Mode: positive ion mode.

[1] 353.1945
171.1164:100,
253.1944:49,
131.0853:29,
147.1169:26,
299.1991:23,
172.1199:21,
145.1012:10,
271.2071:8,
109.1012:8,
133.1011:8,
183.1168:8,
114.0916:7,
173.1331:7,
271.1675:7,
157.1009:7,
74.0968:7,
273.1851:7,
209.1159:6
Best ion formula, uncertain: C19H29O6+. Another ion of the same compound would help confirm this. Observed at 512 s.
Annotated peaks: 109.1012 C8H13+; 131.0853 C10H11+; 133.1011 C10H13+; 145.1012 C11H13+; 147.1169 C11H15+; 157.1009 C12H13+; 171.1164 C13H15+; 173.1331 C13H17+; 183.1168 C14H15+; 273.1851 C18H25O2+ (CH4O4 lost)

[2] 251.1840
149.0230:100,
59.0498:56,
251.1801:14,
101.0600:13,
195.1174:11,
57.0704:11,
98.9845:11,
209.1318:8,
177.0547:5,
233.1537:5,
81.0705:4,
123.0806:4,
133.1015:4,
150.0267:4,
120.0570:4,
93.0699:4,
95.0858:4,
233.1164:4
Low-mass fragments fit 57.0704 C4H9+. Observed at 506 s.

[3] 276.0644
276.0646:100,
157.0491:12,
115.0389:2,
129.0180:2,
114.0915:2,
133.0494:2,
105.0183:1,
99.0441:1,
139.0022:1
Formula candidates: C9H14N3O5S+ 0.86. If right, neutral C9H13N3O5S, [M+H]+. Assuming C9H14N3O5S+: assigned ions: 157.0491 C7H9O4+, 133.0494 C5H9O4+, 129.0180 C5H5O4+, 115.0389 C5H7O3+, 114.0915 C6H12NO+, 105.0183 C3H5O4+, 99.0441 C5H7O2+. Observed at 479 s.

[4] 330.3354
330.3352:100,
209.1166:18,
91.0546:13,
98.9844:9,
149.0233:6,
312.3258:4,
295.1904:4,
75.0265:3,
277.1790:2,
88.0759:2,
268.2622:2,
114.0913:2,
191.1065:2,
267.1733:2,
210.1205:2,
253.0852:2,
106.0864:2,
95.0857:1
Ion formula C20H44NO2+; adduct and structure open. Observed at 496 s.

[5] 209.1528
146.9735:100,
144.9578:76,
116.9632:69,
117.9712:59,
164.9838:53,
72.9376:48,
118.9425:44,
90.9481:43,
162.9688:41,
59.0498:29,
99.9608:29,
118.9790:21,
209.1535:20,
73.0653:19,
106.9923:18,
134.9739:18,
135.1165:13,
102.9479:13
C13H21O2+; most likely C13H20O2 as [M+H]+. No structure assigned. Much of the strong signal is not assigned to this ion. Observed at 123 s.

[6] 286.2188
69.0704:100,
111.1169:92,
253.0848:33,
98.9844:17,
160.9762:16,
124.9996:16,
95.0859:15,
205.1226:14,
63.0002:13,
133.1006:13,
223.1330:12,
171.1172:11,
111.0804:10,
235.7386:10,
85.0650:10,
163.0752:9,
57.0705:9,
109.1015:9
Low-mass fragments fit 171.1172 C13H15+, 111.1169 C8H15+, 111.0804 C7H11O+, 109.1015 C8H13+, 95.0859 C7H11+, 85.0650 C5H9O+, 69.0704 C5H9+, 57.0705 C4H9+. Observed at 488 s.

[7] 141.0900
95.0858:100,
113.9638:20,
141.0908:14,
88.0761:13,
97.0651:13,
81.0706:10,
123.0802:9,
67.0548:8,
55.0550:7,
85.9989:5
C8H13O2+; most likely C8H12O2 as [M+H]+. No structure assigned. Observed at 448 s.
Annotated peaks: 55.0550 C4H7+ (C4H6O2 lost); 67.0548 C5H7+ (C3H6O2 lost); 81.0706 C6H9+ (C2H4O2 lost); 95.0858 C7H11+ (CH2O2 lost); 97.0651 C6H9O+ (C2H4O lost); 123.0802 C8H11O+ (H2O lost); 141.0908 C8H13O2+ precursor

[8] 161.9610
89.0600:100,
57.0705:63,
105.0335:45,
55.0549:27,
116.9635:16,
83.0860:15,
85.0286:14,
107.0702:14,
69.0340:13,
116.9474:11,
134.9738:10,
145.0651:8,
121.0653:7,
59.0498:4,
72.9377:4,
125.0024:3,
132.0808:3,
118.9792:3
Unassigned. Observed at 114 s.

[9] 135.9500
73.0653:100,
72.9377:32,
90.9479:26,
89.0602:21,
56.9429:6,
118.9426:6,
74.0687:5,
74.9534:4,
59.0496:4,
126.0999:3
No confident match or formula. Observed at 159 s.

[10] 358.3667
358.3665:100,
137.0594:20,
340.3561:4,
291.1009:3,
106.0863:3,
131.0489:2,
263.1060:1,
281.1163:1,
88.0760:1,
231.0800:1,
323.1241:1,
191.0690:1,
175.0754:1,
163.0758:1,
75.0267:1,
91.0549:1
Ion formula C22H48NO2+; adduct and structure open. Observed at 509 s.

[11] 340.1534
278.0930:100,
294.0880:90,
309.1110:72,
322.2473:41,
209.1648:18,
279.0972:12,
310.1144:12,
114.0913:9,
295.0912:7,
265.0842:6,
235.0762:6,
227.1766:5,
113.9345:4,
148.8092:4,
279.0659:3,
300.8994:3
Mass differences fit CH5N to 309.1110. Formula candidates: C20H22NO4+ 0.90. Assuming C20H22NO4+: fragment formulas: 309.1110 C19H17O4+, 235.0762 C16H11O2+, 114.0913 C6H12NO+. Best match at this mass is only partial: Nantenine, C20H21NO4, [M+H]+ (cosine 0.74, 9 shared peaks). Observed at 450 s.

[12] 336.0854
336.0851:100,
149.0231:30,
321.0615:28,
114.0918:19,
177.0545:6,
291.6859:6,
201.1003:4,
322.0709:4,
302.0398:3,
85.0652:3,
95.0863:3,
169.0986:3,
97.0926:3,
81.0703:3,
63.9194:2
Best ion formula, uncertain: C19H14NO5+. Observed at 489 s.
Annotated peaks: 149.0231 C8H5O3+; 177.0545 C10H9O3+; 321.0615 C18H11NO5+•; 322.0709 C18H12NO5+ (CH2 lost); 336.0851 C19H14NO5+ precursor

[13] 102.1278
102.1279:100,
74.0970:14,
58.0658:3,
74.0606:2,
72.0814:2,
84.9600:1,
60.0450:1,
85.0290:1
C6H16N+; most likely C6H15N as [M+H]+. No structure assigned. Observed at 356 s.
Annotated peaks: 58.0658 C3H8N+ (C3H8 lost); 72.0814 C4H10N+ (C2H6 lost); 74.0970 C4H12N+ (C2H4 lost); 102.1279 C6H16N+ precursor
Candidates for C6H15N [M+H]+, with the chance of each: Triethylamine, CCN(CC)CC: 0.57; not listed: 0.43

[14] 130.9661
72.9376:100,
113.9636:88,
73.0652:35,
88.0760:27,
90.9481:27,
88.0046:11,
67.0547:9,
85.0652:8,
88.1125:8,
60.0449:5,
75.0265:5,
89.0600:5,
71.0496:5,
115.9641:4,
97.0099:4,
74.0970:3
Probably not a sample metabolite as such: iron adduct ion, FeC2H5NO2+. Observed at 423 s.

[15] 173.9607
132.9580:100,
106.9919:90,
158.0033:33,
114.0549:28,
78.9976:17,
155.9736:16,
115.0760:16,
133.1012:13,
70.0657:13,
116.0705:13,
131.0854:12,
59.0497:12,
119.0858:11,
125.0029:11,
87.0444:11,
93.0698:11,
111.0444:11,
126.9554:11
Unknown. Observed at 93 s.

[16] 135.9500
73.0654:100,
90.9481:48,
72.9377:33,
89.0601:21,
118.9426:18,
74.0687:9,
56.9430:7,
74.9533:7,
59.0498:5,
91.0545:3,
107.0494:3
Unassigned. Observed at 221 s.

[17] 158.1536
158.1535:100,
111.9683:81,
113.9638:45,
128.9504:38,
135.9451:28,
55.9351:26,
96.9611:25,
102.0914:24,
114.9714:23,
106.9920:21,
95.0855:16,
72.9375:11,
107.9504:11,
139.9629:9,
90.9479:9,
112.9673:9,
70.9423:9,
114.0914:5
Best ion formula, uncertain: C9H20NO+. Much of the strong signal is not assigned to this ion. Observed at 50 s.

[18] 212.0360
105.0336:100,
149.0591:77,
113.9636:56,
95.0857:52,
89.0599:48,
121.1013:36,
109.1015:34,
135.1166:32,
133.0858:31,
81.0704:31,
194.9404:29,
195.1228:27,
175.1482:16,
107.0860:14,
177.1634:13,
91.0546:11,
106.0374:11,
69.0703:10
Low-mass fragments fit 91.0546 C7H7+. Observed at 18 s.

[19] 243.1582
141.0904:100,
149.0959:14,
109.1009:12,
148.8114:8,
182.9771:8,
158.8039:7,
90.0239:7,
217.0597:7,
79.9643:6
C13H23O4+; most likely C13H22O4 as [M+H]+. No structure assigned. Observed at 416 s.
Annotated peaks: 109.1009 C8H13+; 141.0904 C8H13O2+; 149.0959 C10H13O+ (C3H10O3 lost)

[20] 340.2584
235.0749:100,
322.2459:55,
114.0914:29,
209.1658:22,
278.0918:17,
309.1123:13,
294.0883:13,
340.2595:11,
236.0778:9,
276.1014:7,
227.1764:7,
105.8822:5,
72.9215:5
Best ion formula, uncertain: C18H34N3O3+. This scan alone may not settle the call. Much of the strong signal is not assigned to this ion. Observed at 458 s.

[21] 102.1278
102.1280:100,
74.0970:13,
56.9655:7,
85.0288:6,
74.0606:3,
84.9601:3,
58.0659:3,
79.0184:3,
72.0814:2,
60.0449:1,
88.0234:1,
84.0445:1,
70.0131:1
C6H16N+; most likely C6H15N as [M+H]+. No structure assigned. Observed at 98 s.

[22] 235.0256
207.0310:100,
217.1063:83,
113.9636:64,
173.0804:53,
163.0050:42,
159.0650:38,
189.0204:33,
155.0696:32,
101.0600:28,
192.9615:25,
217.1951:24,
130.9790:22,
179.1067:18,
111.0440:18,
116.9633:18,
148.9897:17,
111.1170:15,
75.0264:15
Probably not a sample metabolite as such: iron adduct ion, FeC7H15O5+. Observed at 377 s.

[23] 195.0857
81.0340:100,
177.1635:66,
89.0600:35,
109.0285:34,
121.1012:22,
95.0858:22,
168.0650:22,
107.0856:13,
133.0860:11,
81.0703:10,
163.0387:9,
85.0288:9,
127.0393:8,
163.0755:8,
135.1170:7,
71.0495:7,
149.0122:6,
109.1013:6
Likely Quebrachitol, COC1C(O)C(O)C(O)C(O)C1O or a close isomer (C7H14O6, [M+H]+). Observed at 90 s.
Annotated peaks: 71.0495 C4H7O+; 81.0340 C5H5O+; 81.0703 C6H9+; 85.0288 C4H5O2+; 89.0600 C4H9O2+; 109.0285 C6H5O2+ (CH10O4 lost); 127.0393 C6H7O3+ (CH8O3 lost); 133.0860 C6H13O3+ (CH2O3 lost)
Candidates for C7H14O6 [M+H]+, with the chance of each: Quebrachitol, COC1C(O)C(O)C(O)C(O)C1O: 0.47; not listed: 0.53

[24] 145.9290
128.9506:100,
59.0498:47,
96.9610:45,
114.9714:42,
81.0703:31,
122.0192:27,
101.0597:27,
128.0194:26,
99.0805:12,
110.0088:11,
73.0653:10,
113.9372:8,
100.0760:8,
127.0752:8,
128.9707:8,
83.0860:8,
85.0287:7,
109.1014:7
Unassigned. Observed at 32 s.

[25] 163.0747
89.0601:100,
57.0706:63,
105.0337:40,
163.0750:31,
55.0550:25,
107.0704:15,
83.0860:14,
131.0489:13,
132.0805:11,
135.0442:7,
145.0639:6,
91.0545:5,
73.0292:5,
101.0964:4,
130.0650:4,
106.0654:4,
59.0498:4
Ion formula C10H11O2+; adduct and structure open. Possibly formed in the source. Observed at 473 s.

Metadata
Listed for the study as a whole: Bacteria, Fungi
Mass spectrometer: Q Exactive Plus
Sample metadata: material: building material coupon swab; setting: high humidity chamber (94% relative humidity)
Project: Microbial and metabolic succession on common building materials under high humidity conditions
Keywords: metabolomics, built environment
MassIVE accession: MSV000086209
